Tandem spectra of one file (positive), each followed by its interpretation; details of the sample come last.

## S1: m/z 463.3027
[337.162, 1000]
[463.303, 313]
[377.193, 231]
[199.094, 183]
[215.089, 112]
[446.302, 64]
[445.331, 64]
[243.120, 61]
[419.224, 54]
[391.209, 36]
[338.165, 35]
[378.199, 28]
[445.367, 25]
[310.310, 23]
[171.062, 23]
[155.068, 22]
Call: [M+Na]+ of C25H44O6; a weak lead is CCCCCCC(C)(C)c1ccc(OCCOCCOCCOCCOCCO)cc1 or something close to it. Likely class: Benzene and substituted derivatives. CE 35.
Ranked candidates for C25H44O6 [M+Na]+: CCCCCCC(C)(C)c1ccc(OCCOCCOCCOCCOCCO)cc1, p=28%; CCC(C)(CC(C)(C)C)c1ccc(OCCOCCOCCOCCOCCO)cc1 (in silico), p=4%; not listed, p=68%
Fragment ions: 463.303 precursor; 377.193 C19H30NaO6+ (loss of C6H14); 337.162 C16H26NaO6+; 243.120 C10H20NaO5+; 215.089 C8H16NaO5+; 199.094 C8H16NaO4+

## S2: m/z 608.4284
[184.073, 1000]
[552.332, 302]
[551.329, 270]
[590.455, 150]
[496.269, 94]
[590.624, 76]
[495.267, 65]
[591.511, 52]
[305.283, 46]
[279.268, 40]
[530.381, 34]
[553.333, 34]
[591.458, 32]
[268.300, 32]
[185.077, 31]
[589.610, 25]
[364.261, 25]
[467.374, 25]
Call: Likely the lipid PC 23:0 (C31H62NO8P, [M+H]+). CE 35.
Fragment ions: 305.283 C21H37O+; 184.073 C5H15NO4P+

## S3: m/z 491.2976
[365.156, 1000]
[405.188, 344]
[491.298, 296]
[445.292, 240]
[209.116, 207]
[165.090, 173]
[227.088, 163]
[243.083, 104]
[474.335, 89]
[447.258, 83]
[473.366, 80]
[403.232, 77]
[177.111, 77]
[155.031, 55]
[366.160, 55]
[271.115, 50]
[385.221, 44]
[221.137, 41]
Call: Best ion formula, uncertain: C26H44NaO7+. CE 35.
Fragment ions: 491.298 precursor; 445.292 C25H42NaO5+ (loss of CH2O2); 405.188 C20H30NaO7+ (loss of C6H14); 385.221 C20H33O7+; 365.156 C17H26NaO7+; 271.115 C11H20NaO6+; 243.083 C9H16NaO6+; 227.088 C9H16NaO5+; 209.116 C12H17O3+; 165.090 C10H13O2+; 155.031 C5H8NaO4+

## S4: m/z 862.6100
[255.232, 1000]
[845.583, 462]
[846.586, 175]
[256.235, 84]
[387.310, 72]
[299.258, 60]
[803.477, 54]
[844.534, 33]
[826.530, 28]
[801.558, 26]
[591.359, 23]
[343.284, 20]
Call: [M+NH4]+ of C42H84O16; probably CCCCCCCCCCCCCC(=O)OCCOCCOCCOCCOCCOCCOCCOCCOCCOCCOCCOCCOCCOCCO or a near isomer. Likely class: Fatty Acyls. CE 35.
Ranked candidates for C42H84O16 [M+NH4]+: CCCCCCCCCCCCCC(=O)OCCOCCOCCOCCOCCOCCOCCOCCOCCOCCOCCOCCOCCOCCO, p=73%; not listed, p=27%
Fragment ions: 845.583 C42H85O16+ (loss of NH3); 387.310 C22H43O5+; 299.258 C18H35O3+; 255.232 C16H31O2+

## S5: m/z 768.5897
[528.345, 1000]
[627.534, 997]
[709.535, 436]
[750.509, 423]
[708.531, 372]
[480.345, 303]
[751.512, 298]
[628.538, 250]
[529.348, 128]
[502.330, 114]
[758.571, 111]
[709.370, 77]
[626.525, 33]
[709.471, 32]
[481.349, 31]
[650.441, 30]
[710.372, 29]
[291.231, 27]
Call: Ion C44H83NO7P+, likely [M+H]+ of C44H82NO7P; structure open. CE 35.
Fragment ions: 708.531 C41H75NO6P+ (loss of C3H8O); 627.534 C41H71O4+; 528.345 C28H51NO6P+; 502.330 C26H49NO6P+; 480.345 C24H51NO6P+

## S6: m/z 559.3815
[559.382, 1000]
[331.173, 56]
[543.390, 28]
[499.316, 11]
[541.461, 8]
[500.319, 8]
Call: Best ion formula, uncertain: C28H56NaO9+. CE 35.
Ranked candidates for C28H56O9 [M+Na]+: CCCCCCCCCCOCCOCCOCCOCCOCCOCCOCCOCCC(C)=O, p=18%; not listed, p=82%
Fragment ions: 559.382 precursor; 331.173 C14H28NaO7+

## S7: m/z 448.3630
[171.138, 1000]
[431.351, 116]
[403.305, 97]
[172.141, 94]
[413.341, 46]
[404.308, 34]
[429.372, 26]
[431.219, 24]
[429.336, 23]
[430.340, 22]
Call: Best ion formula, uncertain: C24H50NO6+. CE 35.
Fragment ions: 403.305 C22H43O6+ (loss of C2H7N); 171.138 C10H19O2+

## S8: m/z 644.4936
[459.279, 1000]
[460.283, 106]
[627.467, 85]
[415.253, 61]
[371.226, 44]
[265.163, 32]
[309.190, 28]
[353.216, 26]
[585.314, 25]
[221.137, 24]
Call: Ion C32H70NO11+, likely [M+NH4]+ of C32H66O11; structure open. Likely class: Organooxygen compounds. CE 35.
Ranked candidates for C32H66O11 [M+NH4]+: CC(C)CC(C)CC(CC(C)C)OCCOCCOCCOCCOCCOCCOCCOCCOCCOCCO, p=8%; CCCCCCCCCCC(C)OCCOCCOCCOCCOCCOCCOCCOCCOCCOCCO (in silico), p=5%; CCCCCCCCCCCCOCCOCCOCCOCCOCCOCCOCCOCCOCCOCCO, p=5%; not listed, p=82%
Fragment ions: 627.467 C32H67O11+ (loss of NH3); 459.279 C20H43O11+; 415.253 C18H39O10+

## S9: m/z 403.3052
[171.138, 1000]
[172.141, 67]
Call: Ion C22H43O6+, likely [M+H]+ of C22H42O6; structure open. CE 35.
Ranked candidates for C22H42O6 [M+H]+: Triethylene glycol bis(2-ethylhexanoate), CCCCC(CC)C(=O)OCCOCCOCCOC(=O)C(CC)CCCC, p=16%; 2-[2-(2-octanoyloxyethoxy)ethoxy]ethyl octanoate, CCCCCCCC(=O)OCCOCCOCCOC(=O)CCCCCCC, p=9%; not listed, p=75%
Fragment ions: 171.138 C10H19O2+

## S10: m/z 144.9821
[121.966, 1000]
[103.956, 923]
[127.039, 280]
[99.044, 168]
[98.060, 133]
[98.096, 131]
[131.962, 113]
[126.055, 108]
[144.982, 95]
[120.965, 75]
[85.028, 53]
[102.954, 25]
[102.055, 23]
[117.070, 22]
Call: Reads as inorganic or metal-containing ion. CE 35.

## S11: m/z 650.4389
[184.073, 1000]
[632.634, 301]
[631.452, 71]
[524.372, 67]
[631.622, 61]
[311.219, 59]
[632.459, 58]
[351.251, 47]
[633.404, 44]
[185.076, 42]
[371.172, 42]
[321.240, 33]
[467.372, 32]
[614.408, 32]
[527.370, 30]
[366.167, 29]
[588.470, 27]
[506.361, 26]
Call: Likely the lipid PC 25:1;O (C33H64NO9P, [M+H]+). CE 35.
Fragment ions: 524.372 C26H55NO7P+; 184.073 C5H15NO4P+

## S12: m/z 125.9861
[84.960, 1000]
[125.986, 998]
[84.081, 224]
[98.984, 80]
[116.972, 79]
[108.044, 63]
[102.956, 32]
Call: Probably not a sample metabolite as such: calcium adduct ion, CaC3H4NO2+. CE 35.

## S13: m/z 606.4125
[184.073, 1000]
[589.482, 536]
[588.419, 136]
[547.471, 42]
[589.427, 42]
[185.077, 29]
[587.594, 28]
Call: Likely the lipid PC 23:1 (C31H61NO8P, [M]+). CE 35.
Fragment ions: 184.073 C5H15NO4P+

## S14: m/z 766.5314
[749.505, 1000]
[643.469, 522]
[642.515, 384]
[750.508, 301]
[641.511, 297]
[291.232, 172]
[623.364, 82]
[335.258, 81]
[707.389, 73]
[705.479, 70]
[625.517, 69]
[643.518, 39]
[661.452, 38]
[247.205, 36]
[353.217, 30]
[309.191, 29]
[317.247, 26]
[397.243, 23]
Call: Best ion formula, uncertain: C39H76NO13+. This scan alone may not settle the call. CE 35.

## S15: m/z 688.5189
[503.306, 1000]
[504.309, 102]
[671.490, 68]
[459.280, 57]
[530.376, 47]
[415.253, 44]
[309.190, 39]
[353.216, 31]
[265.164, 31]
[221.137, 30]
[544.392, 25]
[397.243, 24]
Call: Ion C34H74NO12+, likely [M+NH4]+ of C34H70O12; structure open. Likely class: Organooxygen compounds. CE 35.
Ranked candidates for C34H70O12 [M+NH4]+: CCCCCCCCCCCCOCCOCCOCCOCCOCCOCCOCCOCCOCCOCCOCCO, p=15%; CCCCCCCCCCC(C)OCCOCCOCCOCCOCCOCCOCCOCCOCCOCCOCCO (in silico), p=5%; not listed, p=80%
Fragment ions: 503.306 C22H47O12+; 459.280 C20H43O11+; 415.253 C18H39O10+

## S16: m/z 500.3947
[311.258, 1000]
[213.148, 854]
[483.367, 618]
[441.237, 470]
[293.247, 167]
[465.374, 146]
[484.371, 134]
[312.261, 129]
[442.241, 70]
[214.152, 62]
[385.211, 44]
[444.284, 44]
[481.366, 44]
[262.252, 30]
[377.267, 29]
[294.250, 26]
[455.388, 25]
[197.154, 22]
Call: Ion C28H54NO6+, likely [M+NH4]+ of C28H50O6; structure open. CE 35.
Fragment ions: 483.367 C28H51O6+ (loss of NH3); 311.258 C19H35O3+; 293.247 C19H33O2+; 213.148 C12H21O3+

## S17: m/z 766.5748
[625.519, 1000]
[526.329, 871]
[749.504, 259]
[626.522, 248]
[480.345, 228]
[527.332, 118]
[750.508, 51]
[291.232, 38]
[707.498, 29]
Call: Best ion formula, uncertain: C44H81NO7P+. CE 35.
Fragment ions: 625.519 C41H69O4+; 526.329 C28H49NO6P+; 480.345 C24H51NO6P+

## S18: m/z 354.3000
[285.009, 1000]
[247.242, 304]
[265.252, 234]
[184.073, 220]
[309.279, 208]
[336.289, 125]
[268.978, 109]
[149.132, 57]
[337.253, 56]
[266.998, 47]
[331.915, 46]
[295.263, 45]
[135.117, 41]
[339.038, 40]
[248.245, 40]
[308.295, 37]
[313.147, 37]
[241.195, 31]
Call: Best ion formula, uncertain: C21H40NO3+. Some main peaks are unassigned, so the spectrum may be mixed. CE 35.

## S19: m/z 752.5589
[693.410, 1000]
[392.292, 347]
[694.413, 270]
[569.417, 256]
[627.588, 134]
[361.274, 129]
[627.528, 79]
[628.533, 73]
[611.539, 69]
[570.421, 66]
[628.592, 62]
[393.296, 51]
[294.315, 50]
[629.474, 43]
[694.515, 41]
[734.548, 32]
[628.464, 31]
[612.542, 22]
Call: Best ion formula, uncertain: C43H79NO7P+. Some main peaks are unassigned, so the spectrum may be mixed. CE 35.

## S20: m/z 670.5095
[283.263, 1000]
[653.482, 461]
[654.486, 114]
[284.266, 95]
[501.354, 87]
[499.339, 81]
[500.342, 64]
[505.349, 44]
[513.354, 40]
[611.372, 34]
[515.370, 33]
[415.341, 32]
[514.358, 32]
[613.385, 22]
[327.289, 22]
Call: [M+NH4]+ of C34H68O11; a weak lead is CCCCCCCCCCCCCCCC(=O)OCCOCCOCCOCCOCCOCCOCCOCCOCCO or something close to it. Likely class: Fatty Acyls. CE 35.
Ranked candidates for C34H68O11 [M+NH4]+: CCCCCCCCCCCCCCCC(=O)OCCOCCOCCOCCOCCOCCOCCOCCOCCO, p=64%; not listed, p=36%
Fragment ions: 653.482 C34H69O11+ (loss of NH3); 500.342 C23H50NO10+; 283.263 C18H35O2+

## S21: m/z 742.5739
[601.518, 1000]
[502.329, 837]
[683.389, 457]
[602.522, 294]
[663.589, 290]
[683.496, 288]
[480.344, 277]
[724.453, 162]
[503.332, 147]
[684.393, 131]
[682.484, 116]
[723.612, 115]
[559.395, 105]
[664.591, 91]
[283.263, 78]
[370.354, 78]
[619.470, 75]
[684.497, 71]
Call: Tentatively the lipid PC O-34:3 (C42H80NO7P, [M+H]+). CE 35.
Fragment ions: 619.470 C34H68O7P+; 601.518 C39H69O4+; 502.329 C26H49NO6P+; 480.344 C24H51NO6P+; 283.263 C18H35O2+

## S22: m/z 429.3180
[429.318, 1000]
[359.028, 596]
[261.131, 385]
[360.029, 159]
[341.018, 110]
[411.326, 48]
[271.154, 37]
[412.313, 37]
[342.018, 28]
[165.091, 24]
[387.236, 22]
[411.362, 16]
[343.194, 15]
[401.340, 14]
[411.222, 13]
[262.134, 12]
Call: Reads as siloxane background ion. CE 35.

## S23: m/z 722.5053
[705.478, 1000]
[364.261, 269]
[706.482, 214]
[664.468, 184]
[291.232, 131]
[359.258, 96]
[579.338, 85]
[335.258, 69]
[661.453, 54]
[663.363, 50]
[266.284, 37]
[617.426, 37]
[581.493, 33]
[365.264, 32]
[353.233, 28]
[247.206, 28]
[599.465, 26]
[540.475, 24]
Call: Best ion formula, uncertain: C37H72NO12+. CE 35.
Fragment ions: 705.478 C37H69O12+ (loss of NH3); 661.453 C35H65O11+ (loss of C2H7NO); 579.338 C28H51O12+; 364.261 C22H36O4+•; 359.258 C23H35O3+; 335.258 C21H35O3+; 291.232 C19H31O2+

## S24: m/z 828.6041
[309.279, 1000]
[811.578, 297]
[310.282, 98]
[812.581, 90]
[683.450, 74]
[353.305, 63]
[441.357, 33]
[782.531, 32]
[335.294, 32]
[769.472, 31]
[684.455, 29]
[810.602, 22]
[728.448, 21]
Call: [M+NH4]+ of C42H82O14; a weak lead is CCCCCCCCC=CCCCCCCCC(=O)OCCOCCOCCOCCOCCOCCOCCOCCOCCOCCOCCOCCO or something close to it. CE 35.
Ranked candidates for C42H82O14 [M+NH4]+: CCCCCCCCC=CCCCCCCCC(=O)OCCOCCOCCOCCOCCOCCOCCOCCOCCOCCOCCOCCO, p=54%; CCCCCCCCC=CCCCCCCCC(=O)C(O)COCCOCCOCCOCCOCCOCCOCCOCCOCCOCCOCCO, p=5%; not listed, p=41%
Fragment ions: 811.578 C42H83O14+ (loss of NH3); 353.305 C22H41O3+; 309.279 C20H37O2+

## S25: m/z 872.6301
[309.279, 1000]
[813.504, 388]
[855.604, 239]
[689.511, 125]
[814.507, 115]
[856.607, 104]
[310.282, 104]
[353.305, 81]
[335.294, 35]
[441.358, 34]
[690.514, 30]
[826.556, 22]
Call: Best ion formula, uncertain: C44H90NO15+. CE 35.
Ranked candidates for C44H86O15 [M+NH4]+: CCCCCCCCC=CCCCCCCCC(=O)OCCOCCOCCOCCOCCOCCOCCOCCOCCOCCOCCOCCOCCO (in silico), p=22%; not listed, p=78%
Fragment ions: 855.604 C44H87O15+ (loss of NH3); 353.305 C22H41O3+; 309.279 C20H37O2+
